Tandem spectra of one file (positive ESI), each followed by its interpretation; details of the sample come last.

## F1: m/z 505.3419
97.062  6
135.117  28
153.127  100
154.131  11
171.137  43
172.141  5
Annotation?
Fragments: 171.137 C10H19O2+, 153.127 C10H17O+. [M+H]+ of C26H48O9; probably Rha-C10-C10, CCCCCCCC(CC(=O)O)OC(=O)CC(CCCCCCC)OC1OC(C)C(O)C(O)C1O or a near isomer. Class: Fatty Acyls. (p = 0.79). It comes off at 5.3 min.
Ranked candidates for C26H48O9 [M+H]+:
- Rha-C10-C10, CCCCCCCC(CC(=O)O)OC(=O)CC(CCCCCCC)OC1OC(C)C(O)C(O)C1O: 79%
- none of these: 21%

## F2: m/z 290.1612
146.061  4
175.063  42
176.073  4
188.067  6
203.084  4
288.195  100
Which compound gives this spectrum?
Reads as calcium adduct ion (CaC13H29NOCl+). (p = 0.60). It comes off at 5.4 min.

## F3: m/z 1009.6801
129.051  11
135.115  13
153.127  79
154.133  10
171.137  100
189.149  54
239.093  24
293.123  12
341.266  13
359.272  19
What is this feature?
[2M+H]+ of C26H48O9; a weak lead is Rha-C10-C10, CCCCCCCC(CC(=O)O)OC(=O)CC(CCCCCCC)OC1OC(C)C(O)C(O)C1O or something close to it. Another ion of the same compound would help confirm this. (p = 0.61). It comes off at 5.4 min.

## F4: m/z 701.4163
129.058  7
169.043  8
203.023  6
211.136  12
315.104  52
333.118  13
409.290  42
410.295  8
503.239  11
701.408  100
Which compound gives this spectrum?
C34H62NaO13+; most likely C34H62O13 as [M+Na]+. No structure assigned. This scan alone may not settle the call. (p = 0.76). It comes off at 5.4 min.
Ranked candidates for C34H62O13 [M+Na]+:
- CCCCCCCCCC(CC(=O)O)OC(=O)CC(CCCCCCC)OC1OC(C)C(O)C(O)C1OC1OC(C)C(O)C(O)C1O: 27%
- none of these: 73%

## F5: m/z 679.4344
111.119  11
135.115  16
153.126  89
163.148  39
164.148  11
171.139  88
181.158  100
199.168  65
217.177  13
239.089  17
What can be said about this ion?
[M+H]+ of C34H62O13; a weak lead is CCCCCCCCCC(CC(=O)OC(CCCCCCC)CC(=O)O)OC1OC(C)C(O)C(O)C1OC1OC(C)C(O)C(O)C1O or something close to it. Class: Fatty Acyls. (p = 0.52). It comes off at 5.4 min.
Ranked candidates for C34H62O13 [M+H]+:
- CCCCCCCCCC(CC(=O)OC(CCCCCCC)CC(=O)O)OC1OC(C)C(O)C(O)C1OC1OC(C)C(O)C(O)C1O: 18%
- CCCCCCCCCC(CC(=O)O)OC(=O)CC(CCCCCCC)OC1OC(C)C(O)C(O)C1OC1OC(C)C(O)C(O)C1O: 14%
- none of these: 68%

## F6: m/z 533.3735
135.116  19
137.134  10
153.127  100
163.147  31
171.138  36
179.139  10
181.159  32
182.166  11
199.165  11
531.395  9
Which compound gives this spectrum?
Tentative composition C28H53O9+. (p = 0.56). It comes off at 5.5 min.
Ranked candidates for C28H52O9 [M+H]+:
- CCCCCCCCCC(CC(=O)O)OC(=O)CC(CCCCCCC)OC1OC(C)C(O)C(O)C1O: 22%
- CCCCCCCCCC(CC(=O)OC(CCCCCCC)CC(=O)O)OC1OC(C)C(O)C(O)C1O: 18%
- none of these: 60%

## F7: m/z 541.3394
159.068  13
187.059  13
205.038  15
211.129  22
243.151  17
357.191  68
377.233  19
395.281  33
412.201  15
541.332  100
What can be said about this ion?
Losses from the precursor: C6H10O4 to 395.281. C27H50NaO9+; most likely C27H50O9 as [M+Na]+. No structure assigned. This scan alone may not settle the call. (p = 0.78). It comes off at 5.6 min.
Ranked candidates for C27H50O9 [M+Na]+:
- CCCCCCCCC(CC(=O)O)OC(=O)CC(CCCCCCC)OC1OC(C)C(O)C(O)C1O (in silico): 10%
- CCCCCCCC(CC(=O)OC)OC(=O)CC(CCCCCCC)OC1OC(C)C(O)C(O)C1O (in silico): 4%
- none of these: 86%

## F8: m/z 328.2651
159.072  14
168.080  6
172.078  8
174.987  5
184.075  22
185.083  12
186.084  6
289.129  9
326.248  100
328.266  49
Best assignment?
Tentative composition C22H34NO+. This scan alone may not settle the call. It comes off at 5.6 min.

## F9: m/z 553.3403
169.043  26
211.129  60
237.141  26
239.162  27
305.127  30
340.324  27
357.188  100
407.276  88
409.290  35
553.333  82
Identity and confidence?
Losses from the precursor: C6H10O4 to 407.276. Tentative composition C28H50NaO9+. This scan alone may not settle the call. (p = 0.61). It comes off at 5.7 min.

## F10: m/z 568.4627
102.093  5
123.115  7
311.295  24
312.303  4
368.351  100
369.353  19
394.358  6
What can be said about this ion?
C33H62NO6+; most likely C33H61NO6 as [M+H]+. No structure assigned. (p = 0.86). It comes off at 5.7 min.
Ranked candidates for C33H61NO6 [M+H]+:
- CCCCCCCCCCCCCCCCCC(=O)OCCN1C(C)(C)CC(OC(=O)CCC(=O)O)CC1(C)C (in silico): 22%
- none of these: 78%

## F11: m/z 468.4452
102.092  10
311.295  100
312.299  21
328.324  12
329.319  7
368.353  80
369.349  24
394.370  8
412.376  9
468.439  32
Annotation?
[M+H]+ of C29H57NO3; a weak lead is CCCCCCCCCCCCCCCCCC(=O)OCCN1C(C)(C)CC(O)CC1(C)C or something close to it. Class: Fatty Acyls. This scan alone may not settle the call. (p = 0.68). It comes off at 5.7 min.
Ranked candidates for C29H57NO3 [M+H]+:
- CCCCCCCCCCCCCCCCCC(=O)OCCN1C(C)(C)CC(O)CC1(C)C: 68%
- none of these: 32%

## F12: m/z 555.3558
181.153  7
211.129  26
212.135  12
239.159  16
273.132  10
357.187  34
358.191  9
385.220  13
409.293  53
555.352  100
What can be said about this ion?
Losses from the precursor: C6H10O4 to 409.293. [M+Na]+ of C28H52O9; a weak lead is CCCCCCCCCC(CC(=O)O)OC(=O)CC(CCCCCCC)OC1OC(C)C(O)C(O)C1O or something close to it. (p = 0.51). It comes off at 5.7 min.
Ranked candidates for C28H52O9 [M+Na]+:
- CCCCCCCCCC(CC(=O)O)OC(=O)CC(CCCCCCC)OC1OC(C)C(O)C(O)C1O: 41%
- CCCCCCCCCC(CC(=O)OC(CCCCCCC)CC(=O)O)OC1OC(C)C(O)C(O)C1O: 14%
- none of these: 45%

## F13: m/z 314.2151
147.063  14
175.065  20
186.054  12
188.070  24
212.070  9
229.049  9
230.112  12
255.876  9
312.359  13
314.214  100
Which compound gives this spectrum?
Tentative composition C20H28NO2+. This scan alone may not settle the call. It comes off at 5.8 min.

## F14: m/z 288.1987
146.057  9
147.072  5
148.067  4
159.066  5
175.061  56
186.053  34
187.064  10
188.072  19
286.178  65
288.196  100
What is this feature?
Reads as calcium adduct ion (CaC17H30N+). (p = 0.56). It comes off at 5.8 min.

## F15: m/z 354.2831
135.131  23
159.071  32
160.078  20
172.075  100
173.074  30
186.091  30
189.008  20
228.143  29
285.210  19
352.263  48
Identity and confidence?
Tentative composition C24H36NO+. This scan alone may not settle the call. It comes off at 5.8 min.

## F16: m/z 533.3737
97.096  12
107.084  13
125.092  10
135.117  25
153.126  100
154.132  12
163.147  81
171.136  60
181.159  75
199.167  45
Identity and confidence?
Fragments: 181.159 C12H21O+, 171.136 C10H19O2+, 163.147 C12H19+, 153.126 C10H17O+, 135.117 C10H15+, 107.084 C8H11+. [M+H]+ of C28H52O9; a weak lead is CCCCCCCCCC(CC(=O)OC(CCCCCCC)CC(=O)O)OC1OC(C)C(O)C(O)C1O or something close to it. Class: Fatty Acyls. (p = 0.52). It comes off at 5.9 min.
Ranked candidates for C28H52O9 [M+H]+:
- CCCCCCCCCC(CC(=O)OC(CCCCCCC)CC(=O)O)OC1OC(C)C(O)C(O)C1O: 26%
- CCCCCCCCCC(CC(=O)O)OC(=O)CC(CCCCCCC)OC1OC(C)C(O)C(O)C1O: 18%
- none of these: 56%

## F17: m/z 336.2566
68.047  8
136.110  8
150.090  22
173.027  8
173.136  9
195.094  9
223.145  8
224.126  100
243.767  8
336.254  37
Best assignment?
Tentative composition C20H34NO3+. (p = 0.76). It comes off at 6.1 min.

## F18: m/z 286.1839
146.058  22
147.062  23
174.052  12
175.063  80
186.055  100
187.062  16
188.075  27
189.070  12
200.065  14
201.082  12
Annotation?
C18H24NO2+; most likely C18H23NO2 as [M+H]+. No structure assigned. This scan alone may not settle the call. (p = 0.71). It comes off at 6.1 min.
Ranked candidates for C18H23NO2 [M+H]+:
- 1-hydroxy-2-(non-1-en-1-yl)quinolin-4-one, CCCCCCCC=Cc1cc(=O)c2ccccc2n1O: 28%
- none of these: 72%

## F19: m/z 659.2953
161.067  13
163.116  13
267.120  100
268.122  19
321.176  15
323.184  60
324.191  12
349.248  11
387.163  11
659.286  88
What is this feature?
Tentative composition C33H50NaO8P2+. Another ion of the same compound would help confirm this. (p = 0.56). It comes off at 6.2 min.

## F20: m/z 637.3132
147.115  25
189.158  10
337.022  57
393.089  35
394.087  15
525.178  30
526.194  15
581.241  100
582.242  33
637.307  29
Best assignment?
Tentative composition C33H51O8P2+. This scan alone may not settle the call. (p = 0.60). It comes off at 6.4 min.
Ranked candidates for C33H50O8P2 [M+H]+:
- CC(C)(C)c1ccc(OP2(=O)OCC3(CO2)COP(=O)(Oc2ccc(C(C)(C)C)cc2C(C)(C)C)OC3)c(C(C)(C)C)c1: 34%
- none of these: 66%

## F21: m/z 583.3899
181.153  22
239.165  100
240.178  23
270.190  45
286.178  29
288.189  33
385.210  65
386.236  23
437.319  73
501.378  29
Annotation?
Tentative composition C30H56NaO9+. This scan alone may not settle the call. (p = 0.69). It comes off at 6.4 min.
Ranked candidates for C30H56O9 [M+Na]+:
- CCCCCCCCCC(CC(=O)O)OC(=O)CC(CCCCCCCCC)OC1OC(C)C(O)C(O)C1O: 31%
- none of these: 69%

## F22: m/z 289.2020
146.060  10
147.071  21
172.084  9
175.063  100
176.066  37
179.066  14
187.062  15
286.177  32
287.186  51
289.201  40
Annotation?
Tentative composition C18H26NO2+. The selected precursor is its M+1 isotope peak. It comes off at 6.5 min.

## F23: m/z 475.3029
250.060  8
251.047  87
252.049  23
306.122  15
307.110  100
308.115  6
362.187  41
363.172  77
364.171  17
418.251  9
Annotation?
Fragment formulas: 363.172 C20H28O4P+, 307.110 C16H20O4P+. Tentatively bis(2,4-ditert-butylphenyl) hydrogen phosphate, CC(C)(C)c1ccc(OP(=O)(O)Oc2ccc(C(C)(C)C)cc2C(C)(C)C)c(C(C)(C)C)c1 (C28H43O4P, [M+H]+). (p = 0.68). It comes off at 6.6 min.
Ranked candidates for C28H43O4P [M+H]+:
- bis(2,4-ditert-butylphenyl) hydrogen phosphate, CC(C)(C)c1ccc(OP(=O)(O)Oc2ccc(C(C)(C)C)cc2C(C)(C)C)c(C(C)(C)C)c1: 68%
- none of these: 32%

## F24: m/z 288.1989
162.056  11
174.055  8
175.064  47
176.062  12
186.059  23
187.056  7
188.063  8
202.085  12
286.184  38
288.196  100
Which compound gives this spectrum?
Tentative composition C18H26NO2+. This scan alone may not settle the call. It comes off at 7.0 min.

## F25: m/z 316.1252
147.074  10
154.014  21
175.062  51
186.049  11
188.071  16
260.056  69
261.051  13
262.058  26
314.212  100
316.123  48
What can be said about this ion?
Tentative composition C17H19ClN3O+. This scan alone may not settle the call. It comes off at 7.0 min.

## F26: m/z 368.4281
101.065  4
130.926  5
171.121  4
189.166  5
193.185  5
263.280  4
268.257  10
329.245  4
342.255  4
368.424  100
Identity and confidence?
Tentative composition C25H54N+. This scan alone may not settle the call. It comes off at 7.0 min.

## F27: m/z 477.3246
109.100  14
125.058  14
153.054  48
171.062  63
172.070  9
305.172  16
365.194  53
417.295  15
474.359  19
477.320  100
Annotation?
Tentative composition C26H46NaO6+. This scan alone may not settle the call. (p = 0.69). It comes off at 7.1 min.

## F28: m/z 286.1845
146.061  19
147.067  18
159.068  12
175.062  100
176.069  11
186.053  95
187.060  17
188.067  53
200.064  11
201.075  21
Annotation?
Reads as calcium adduct ion (CaC15H29NNa+). This scan alone may not settle the call. (p = 0.75). It comes off at 7.1 min.

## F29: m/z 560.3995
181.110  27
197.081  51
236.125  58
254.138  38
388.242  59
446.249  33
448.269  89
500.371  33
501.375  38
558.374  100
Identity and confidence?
Tentative composition C31H55NNaO6+. This scan alone may not settle the call. (p = 0.72). It comes off at 7.1 min.

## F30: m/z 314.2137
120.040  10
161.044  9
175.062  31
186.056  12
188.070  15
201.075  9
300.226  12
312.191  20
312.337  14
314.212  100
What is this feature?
Tentative composition C20H28NO2+. It comes off at 7.3 min.

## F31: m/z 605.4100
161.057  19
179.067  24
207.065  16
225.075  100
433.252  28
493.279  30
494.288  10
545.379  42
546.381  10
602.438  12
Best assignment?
Tentative composition C33H58NaO8+. (p = 0.67). It comes off at 7.4 min.

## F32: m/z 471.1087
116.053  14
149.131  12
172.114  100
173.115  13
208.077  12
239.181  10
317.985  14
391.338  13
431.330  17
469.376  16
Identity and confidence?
Ion formula C26H16N4NaO4+; adduct and structure open. Another ion of the same compound would help confirm this. Much of the strong signal is not assigned to this ion. It comes off at 7.4 min.

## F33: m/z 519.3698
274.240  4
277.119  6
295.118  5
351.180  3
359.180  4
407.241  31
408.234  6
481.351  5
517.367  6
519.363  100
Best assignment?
C29H52NaO6+; most likely C29H52O6 as [M+Na]+. No structure assigned. This scan alone may not settle the call. (p = 0.73). It comes off at 7.5 min.

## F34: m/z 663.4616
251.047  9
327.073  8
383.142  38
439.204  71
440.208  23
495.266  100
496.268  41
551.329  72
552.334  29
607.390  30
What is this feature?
Fragment formulas: 551.329 C34H48O4P+, 495.266 C30H40O4P+. Likely Tris(2,4-di-tert-butylphenyl)phosphate, CC(C)(C)c1ccc(OP(=O)(Oc2ccc(C(C)(C)C)cc2C(C)(C)C)Oc2ccc(C(C)(C)C)cc2C(C)(C)C)c(C(C)(C)C)c1 (C42H63O4P, [M+H]+). Class: Organic phosphoric acids and derivatives. (p = 0.82). It comes off at 7.7 min.
Ranked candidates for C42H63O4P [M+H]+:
- Tris(2,4-di-tert-butylphenyl)phosphate, CC(C)(C)c1ccc(OP(=O)(Oc2ccc(C(C)(C)C)cc2C(C)(C)C)Oc2ccc(C(C)(C)C)cc2C(C)(C)C)c(C(C)(C)C)c1: 82%
- none of these: 18%

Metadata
Organism or sample type: Pseudomonas aeruginosa
MS platform: microTOF LC
Genotype: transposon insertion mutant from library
Strain: PA14
Extract: ethyl acetate/methanol
Study: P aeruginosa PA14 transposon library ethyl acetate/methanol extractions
